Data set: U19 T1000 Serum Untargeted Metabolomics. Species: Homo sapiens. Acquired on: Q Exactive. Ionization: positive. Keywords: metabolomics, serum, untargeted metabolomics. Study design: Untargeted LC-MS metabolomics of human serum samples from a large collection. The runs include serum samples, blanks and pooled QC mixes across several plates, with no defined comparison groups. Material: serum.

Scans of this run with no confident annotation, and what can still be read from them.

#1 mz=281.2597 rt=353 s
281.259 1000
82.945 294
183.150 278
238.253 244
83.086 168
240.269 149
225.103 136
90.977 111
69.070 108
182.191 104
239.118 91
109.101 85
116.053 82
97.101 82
Ion C17H33N2O+, likely [M+H]+ of C17H32N2O; structure open. This scan alone may not settle the call. (p = 0.77).
Peaks:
- 69.070 = C5H9+
- 83.086 = C6H11+
- 97.101 = C7H13+
- 109.101 = C8H13+
- 182.191 = C12H24N+
- 183.150 = C10H19N2O+
- 238.253 = C16H32N+
- 281.259 = C17H33N2O+ precursor

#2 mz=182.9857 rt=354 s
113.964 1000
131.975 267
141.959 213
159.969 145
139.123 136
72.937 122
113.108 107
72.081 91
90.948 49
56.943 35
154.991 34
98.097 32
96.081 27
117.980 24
Reads as inorganic or metal-containing ion. (p = 0.80)

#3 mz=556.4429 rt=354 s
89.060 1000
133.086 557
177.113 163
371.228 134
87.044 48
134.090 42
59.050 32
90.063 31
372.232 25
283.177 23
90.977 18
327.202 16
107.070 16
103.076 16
Likely Octaethylene glycol monododecyl ether, CCCCCCCCCCCCOCCOCCOCCOCCOCCOCCOCCOCCO or a close isomer (C28H58O9, [M+NH4]+). Class: Organooxygen compounds. (p = 0.73).
Peaks:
- 87.044 = C4H7O2+
- 89.060 = C4H9O2+
- 133.086 = C6H13O3+
- 177.113 = C8H17O4+
- 371.228 = C16H35O9+
Structure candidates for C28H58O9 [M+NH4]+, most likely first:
- Octaethylene glycol monododecyl ether, CCCCCCCCCCCCOCCOCCOCCOCCOCCOCCOCCOCCO 0.73
- other 0.27
